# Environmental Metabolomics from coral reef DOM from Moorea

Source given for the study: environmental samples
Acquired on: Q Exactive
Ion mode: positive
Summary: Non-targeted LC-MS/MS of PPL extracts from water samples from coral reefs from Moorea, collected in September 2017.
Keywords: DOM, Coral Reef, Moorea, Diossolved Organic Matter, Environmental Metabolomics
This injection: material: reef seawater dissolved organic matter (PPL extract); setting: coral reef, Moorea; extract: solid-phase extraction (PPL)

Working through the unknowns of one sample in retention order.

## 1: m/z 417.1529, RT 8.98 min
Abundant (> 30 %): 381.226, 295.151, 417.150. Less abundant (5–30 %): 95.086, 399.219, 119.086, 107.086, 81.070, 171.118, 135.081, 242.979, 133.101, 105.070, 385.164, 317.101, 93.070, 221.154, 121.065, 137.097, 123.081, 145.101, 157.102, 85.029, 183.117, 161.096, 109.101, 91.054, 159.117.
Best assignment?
Ion formula probably C20H26NaO8+.

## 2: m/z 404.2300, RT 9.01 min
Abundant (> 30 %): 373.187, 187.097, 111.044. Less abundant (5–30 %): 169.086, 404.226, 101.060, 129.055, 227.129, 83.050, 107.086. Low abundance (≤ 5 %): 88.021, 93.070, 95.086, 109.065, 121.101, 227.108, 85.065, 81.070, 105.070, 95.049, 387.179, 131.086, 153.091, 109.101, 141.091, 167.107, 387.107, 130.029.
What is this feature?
Ion formula probably C19H34NO8+. (p = 0.75).
Peak assignments: 404.226 C19H34NO8+ precursor; 373.187 C18H29O8+ (CH5N lost); 227.129 C12H19O4+; 187.097 C9H15O4+; 169.086 C9H13O3+; 129.055 C6H9O3+; 111.044 C6H7O2+; 107.086 C8H11+; 101.060 C5H9O2+; 83.050 C5H7O+

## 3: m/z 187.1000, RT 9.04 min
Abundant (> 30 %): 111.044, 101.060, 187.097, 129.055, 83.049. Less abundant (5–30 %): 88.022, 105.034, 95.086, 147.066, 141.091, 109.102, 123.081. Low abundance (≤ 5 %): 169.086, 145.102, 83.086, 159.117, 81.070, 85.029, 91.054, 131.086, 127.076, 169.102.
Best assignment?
Fragments with one fitting formula: 109.102 C8H13+, 95.086 C7H11+. No formula scored well. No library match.

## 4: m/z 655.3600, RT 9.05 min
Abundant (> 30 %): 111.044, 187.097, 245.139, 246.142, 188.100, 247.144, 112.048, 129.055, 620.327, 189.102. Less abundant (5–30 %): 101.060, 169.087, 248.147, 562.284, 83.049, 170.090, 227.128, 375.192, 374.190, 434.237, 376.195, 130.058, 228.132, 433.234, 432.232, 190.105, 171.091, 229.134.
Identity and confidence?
Fragments with one fitting formula: 171.091 C11H11N2+, 169.087 C9H13O3+, 129.055 C6H9O3+, 111.044 C6H7O2+, 101.060 C5H9O2+, 83.049 C5H7O+. No formula scored well. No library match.

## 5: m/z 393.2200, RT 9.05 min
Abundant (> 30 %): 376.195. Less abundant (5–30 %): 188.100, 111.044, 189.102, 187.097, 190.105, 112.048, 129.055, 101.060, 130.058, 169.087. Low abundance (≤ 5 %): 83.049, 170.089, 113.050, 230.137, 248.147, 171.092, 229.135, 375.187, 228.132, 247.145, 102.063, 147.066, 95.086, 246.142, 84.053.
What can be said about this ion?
Fragments with one fitting formula: 169.087 C9H13O3+, 129.055 C6H9O3+, 111.044 C6H7O2+, 101.060 C5H9O2+. No formula scored well. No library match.

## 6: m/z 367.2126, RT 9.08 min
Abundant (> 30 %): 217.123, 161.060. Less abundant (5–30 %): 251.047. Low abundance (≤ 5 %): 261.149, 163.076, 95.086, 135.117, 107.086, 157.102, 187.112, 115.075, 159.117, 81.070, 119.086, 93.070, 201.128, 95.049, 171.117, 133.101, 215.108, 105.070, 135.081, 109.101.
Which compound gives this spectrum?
Ion C20H31O6+, likely [M+H]+ of C20H30O6; structure open. (p = 0.73).
Peak assignments: 261.149 C16H21O3+; 217.123 C14H17O2+; 161.060 C10H9O2+

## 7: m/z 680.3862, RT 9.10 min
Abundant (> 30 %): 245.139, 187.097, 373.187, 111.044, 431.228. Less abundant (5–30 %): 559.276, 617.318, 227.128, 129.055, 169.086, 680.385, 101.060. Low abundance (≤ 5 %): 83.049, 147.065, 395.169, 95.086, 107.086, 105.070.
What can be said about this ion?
Tentative formulas, best first: C32H58NO14+, score 0.79. If right, neutral C32H54O14, [M+NH4]+. If C32H58NO14+: fragments: 617.318 C30H49O13+, 431.228 C21H35O9+, 373.187 C18H29O8+, 245.139 C12H21O5+, 227.128 C12H19O4+, 187.097 C9H15O4+, 169.086 C9H13O3+, 129.055 C6H9O3+, 111.044 C6H7O2+, 101.060 C5H9O2+. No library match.

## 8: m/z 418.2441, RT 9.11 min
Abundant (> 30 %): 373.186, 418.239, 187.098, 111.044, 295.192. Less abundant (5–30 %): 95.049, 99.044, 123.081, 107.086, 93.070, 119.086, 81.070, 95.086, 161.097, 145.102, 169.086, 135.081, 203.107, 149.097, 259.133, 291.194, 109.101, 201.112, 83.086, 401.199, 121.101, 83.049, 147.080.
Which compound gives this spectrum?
Neutral losses: C2H7N to 373.186. Tentative formulas, best first: C20H36NO8+, score 0.80. If C20H36NO8+: assigned ions: 373.186 C18H29O8+, 295.192 C17H27O4+, 203.107 C13H15O2+, 201.112 C10H17O4+, 187.098 C9H15O4+, 169.086 C9H13O3+, 161.097 C11H13O+, 149.097 C10H13O+, 147.080 C10H11O+, 145.102 C11H13+, 135.081 C9H11O+, 123.081 C8H11O+, 121.101 C9H13+, 119.086 C9H11+, 111.044 C6H7O2+, 109.101 C8H13+, 107.086 C8H11+, 99.044 C5H7O2+, 95.086 C7H11+, 95.049 C6H7O+, 93.070 C7H9+, 83.086 C6H11+, 83.049 C5H7O+, 81.070 C6H9+. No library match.

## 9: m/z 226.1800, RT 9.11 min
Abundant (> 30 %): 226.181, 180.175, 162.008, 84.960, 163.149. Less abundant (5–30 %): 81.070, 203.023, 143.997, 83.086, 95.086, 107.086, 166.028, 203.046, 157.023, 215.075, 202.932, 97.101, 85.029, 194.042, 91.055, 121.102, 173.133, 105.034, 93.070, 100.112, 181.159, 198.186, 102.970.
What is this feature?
Ion formula probably C13H24NO2+. (p = 0.80).
Peak assignments: 226.181 C13H24NO2+ precursor; 198.186 C12H24NO+ (CO lost); 181.159 C12H21O+ (CH3NO lost); 180.175 C12H22N+ (CH2O2 lost); 173.133 C13H17+ (2 H2O + NH3 lost); 163.149 C12H19+ (CH5NO2 lost); 121.102 C9H13+; 107.086 C8H11+; 105.034 C7H5O+; 100.112 C6H14N+; 97.101 C7H13+; 95.086 C7H11+; 93.070 C7H9+; 91.055 C7H7+; 85.029 C4H5O2+; 83.086 C6H11+; 81.070 C6H9+

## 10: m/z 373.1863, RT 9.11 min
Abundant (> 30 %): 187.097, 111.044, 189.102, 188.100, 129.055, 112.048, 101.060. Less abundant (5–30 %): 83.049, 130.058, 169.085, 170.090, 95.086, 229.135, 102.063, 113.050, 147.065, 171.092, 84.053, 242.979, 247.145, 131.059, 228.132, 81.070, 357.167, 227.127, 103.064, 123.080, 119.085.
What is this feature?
Ion formula probably C18H29O8+. (p = 0.80).
Peak assignments: 187.097 C9H15O4+; 169.085 C9H13O3+; 147.065 C6H11O4+; 129.055 C6H9O3+; 123.080 C8H11O+; 119.085 C9H11+; 111.044 C6H7O2+; 101.060 C5H9O2+; 95.086 C7H11+; 83.049 C5H7O+; 81.070 C6H9+

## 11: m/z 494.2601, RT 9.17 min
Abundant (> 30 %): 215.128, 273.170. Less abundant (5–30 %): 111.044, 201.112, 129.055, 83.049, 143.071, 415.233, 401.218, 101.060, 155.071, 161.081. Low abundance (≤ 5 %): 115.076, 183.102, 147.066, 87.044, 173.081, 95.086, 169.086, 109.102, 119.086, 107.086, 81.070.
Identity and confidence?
Ion formula probably C22H40NO11+. (p = 0.67).
Peak assignments: 415.233 C21H35O8+ (CH5NO3 lost); 401.218 C20H33O8+ (C2H7NO3 lost); 273.170 C14H25O5+; 215.128 C11H19O4+; 201.112 C10H17O4+; 161.081 C7H13O4+; 155.071 C8H11O3+; 143.071 C7H11O3+; 129.055 C6H9O3+; 115.076 C6H11O2+; 111.044 C6H7O2+; 101.060 C5H9O2+; 83.049 C5H7O+

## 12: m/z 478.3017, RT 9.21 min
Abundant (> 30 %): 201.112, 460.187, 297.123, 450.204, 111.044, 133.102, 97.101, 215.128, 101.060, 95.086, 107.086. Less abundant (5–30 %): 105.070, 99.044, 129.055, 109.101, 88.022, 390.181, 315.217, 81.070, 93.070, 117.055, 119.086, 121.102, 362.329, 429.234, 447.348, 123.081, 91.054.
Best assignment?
Ion C23H44NO9+, likely [M+NH4]+ of C23H40O9; structure open. A better scan would help confirm this. (p = 0.88).
Peak assignments: 362.329 C20H44NO4+; 315.217 C17H31O5+; 215.128 C11H19O4+; 201.112 C10H17O4+; 133.102 C10H13+; 129.055 C6H9O3+; 123.081 C8H11O+; 121.102 C9H13+; 119.086 C9H11+; 117.055 C5H9O3+; 111.044 C6H7O2+; 109.101 C8H13+; 107.086 C8H11+; 105.070 C8H9+; 101.060 C5H9O2+; 99.044 C5H7O2+; 97.101 C7H13+; 95.086 C7H11+; 93.070 C7H9+; 91.054 C7H7+; 81.070 C6H9+

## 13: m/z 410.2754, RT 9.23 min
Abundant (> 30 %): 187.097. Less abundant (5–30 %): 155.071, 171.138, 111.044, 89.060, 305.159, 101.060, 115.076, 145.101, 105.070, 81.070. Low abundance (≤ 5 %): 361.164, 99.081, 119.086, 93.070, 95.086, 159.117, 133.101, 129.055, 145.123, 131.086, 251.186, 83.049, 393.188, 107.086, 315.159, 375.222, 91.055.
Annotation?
Tentatively CCCCCOCCOCCOCCOCCOC(=O)CCCCC(=O)O or a related isomer (C19H36O8, [M+NH4]+). (p = 0.51).
Peak assignments: 187.097 C9H15O4+; 171.138 C10H19O2+; 159.117 C12H15+; 155.071 C8H11O3+; 145.101 C11H13+; 133.101 C10H13+; 119.086 C9H11+; 115.076 C6H11O2+; 111.044 C6H7O2+; 105.070 C8H9+; 101.060 C5H9O2+; 99.081 C6H11O+; 95.086 C7H11+; 93.070 C7H9+; 89.060 C4H9O2+; 81.070 C6H9+

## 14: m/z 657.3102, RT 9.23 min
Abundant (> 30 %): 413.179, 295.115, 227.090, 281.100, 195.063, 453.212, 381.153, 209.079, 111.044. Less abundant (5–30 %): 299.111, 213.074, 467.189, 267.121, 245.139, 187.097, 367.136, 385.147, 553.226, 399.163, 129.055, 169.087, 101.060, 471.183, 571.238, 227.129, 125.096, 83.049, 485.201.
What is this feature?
Ion C30H50NaO14+, likely [M+Na]+ of C30H50O14; structure open. A better scan would help confirm this. (p = 0.81).
Peak assignments: 553.226 C25H38NaO12+; 471.183 C20H32NaO11+; 467.189 C21H32NaO10+; 413.179 C18H30NaO9+; 399.163 C17H28NaO9+; 385.147 C16H26NaO9+; 381.153 C17H26NaO8+; 367.136 C16H24NaO8+; 299.111 C12H20NaO7+; 295.115 C13H20NaO6+; 281.100 C12H18NaO6+; 267.121 C12H20NaO5+; 245.139 C12H21O5+; 227.129 C12H19O4+; 227.090 C9H16NaO5+; 213.074 C8H14NaO5+; 209.079 C9H14NaO4+; 195.063 C8H12NaO4+; 187.097 C9H15O4+; 169.087 C9H13O3+; 129.055 C6H9O3+; 125.096 C8H13O+; 111.044 C6H7O2+; 101.060 C5H9O2+; 83.049 C5H7O+

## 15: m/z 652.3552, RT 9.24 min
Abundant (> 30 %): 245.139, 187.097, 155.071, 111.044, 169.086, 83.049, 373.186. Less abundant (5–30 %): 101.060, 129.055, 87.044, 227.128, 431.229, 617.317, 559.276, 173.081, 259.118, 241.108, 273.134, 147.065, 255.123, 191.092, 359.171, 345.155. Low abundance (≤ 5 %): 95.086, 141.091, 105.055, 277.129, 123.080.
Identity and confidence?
Ion C30H54NO14+, likely [M+NH4]+ of C30H50O14; structure open. (p = 0.89).
Peak assignments: 617.317 C30H49O13+ (H2O + NH3 lost); 559.276 C27H43O12+ (C3H11NO2 lost); 431.229 C21H35O9+; 373.186 C18H29O8+; 359.171 C17H27O8+; 345.155 C16H25O8+; 273.134 C13H21O6+; 259.118 C12H19O6+; 255.123 C13H19O5+; 245.139 C12H21O5+; 241.108 C12H17O5+; 227.128 C12H19O4+; 191.092 C8H15O5+; 187.097 C9H15O4+; 173.081 C8H13O4+; 169.086 C9H13O3+; 155.071 C8H11O3+; 147.065 C6H11O4+; 129.055 C6H9O3+; 111.044 C6H7O2+; 101.060 C5H9O2+; 87.044 C4H7O2+; 83.049 C5H7O+

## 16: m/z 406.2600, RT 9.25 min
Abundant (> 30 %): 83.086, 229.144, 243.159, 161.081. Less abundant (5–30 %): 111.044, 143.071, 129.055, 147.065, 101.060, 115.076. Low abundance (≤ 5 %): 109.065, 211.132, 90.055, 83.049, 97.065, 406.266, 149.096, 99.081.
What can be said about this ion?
Ion formula probably C23H36NO5+. (p = 0.84).
Peak assignments: 243.159 C13H23O4+; 229.144 C12H21O4+; 161.081 C7H13O4+; 147.065 C6H11O4+; 143.071 C7H11O3+; 129.055 C6H9O3+; 115.076 C6H11O2+; 111.044 C6H7O2+; 101.060 C5H9O2+; 83.086 C6H11+

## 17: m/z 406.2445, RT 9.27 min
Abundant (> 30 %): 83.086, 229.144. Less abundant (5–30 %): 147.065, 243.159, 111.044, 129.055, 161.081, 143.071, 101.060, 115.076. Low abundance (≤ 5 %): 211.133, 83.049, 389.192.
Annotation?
Ion formula probably C19H36NO8+. (p = 0.59).
Peak assignments: 243.159 C13H23O4+; 229.144 C12H21O4+; 161.081 C7H13O4+; 147.065 C6H11O4+; 143.071 C7H11O3+; 129.055 C6H9O3+; 115.076 C6H11O2+; 111.044 C6H7O2+; 101.060 C5H9O2+; 83.086 C6H11+

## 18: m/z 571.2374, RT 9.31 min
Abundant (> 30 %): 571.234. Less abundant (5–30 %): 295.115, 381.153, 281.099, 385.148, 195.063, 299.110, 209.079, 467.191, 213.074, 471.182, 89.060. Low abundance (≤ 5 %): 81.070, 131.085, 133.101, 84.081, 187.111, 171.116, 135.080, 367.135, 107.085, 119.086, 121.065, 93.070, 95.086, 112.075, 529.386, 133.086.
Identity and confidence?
Fragments with one fitting formula: 133.101 C10H13+, 133.086 C6H13O3+, 131.085 C10H11+, 121.065 C8H9O+, 119.086 C9H11+, 107.085 C8H11+, 95.086 C7H11+, 93.070 C7H9+, 89.060 C4H9O2+, 84.081 C5H10N+, 81.070 C6H9+. No formula scored well. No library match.

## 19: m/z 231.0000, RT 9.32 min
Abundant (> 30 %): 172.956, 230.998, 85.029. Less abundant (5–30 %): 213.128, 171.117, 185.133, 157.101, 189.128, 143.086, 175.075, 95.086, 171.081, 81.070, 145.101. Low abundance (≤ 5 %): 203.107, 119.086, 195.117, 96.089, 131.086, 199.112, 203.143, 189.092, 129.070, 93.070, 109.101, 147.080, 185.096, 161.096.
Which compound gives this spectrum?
Ion C10H9Cl2O2+, likely [M+H]+ of C10H8Cl2O2; structure open. (p = 0.76).
Peak assignments: 230.998 C10H9Cl2O2+ precursor; 172.956 C7H3Cl2O+ (C3H6O lost); 85.029 C4H5O2+; 81.070 C6H9+
Structure candidates for C10H8Cl2O2 [M+H]+, most likely first: 1-(2,4-dichlorophenyl)butane-1,3-dione, CC(=O)CC(=O)c1ccc(Cl)cc1Cl, p=6%; 1-(2,6-dichlorophenyl)butane-1,3-dione, CC(=O)CC(=O)c1c(Cl)cccc1Cl, p=5%; something else, p=89%
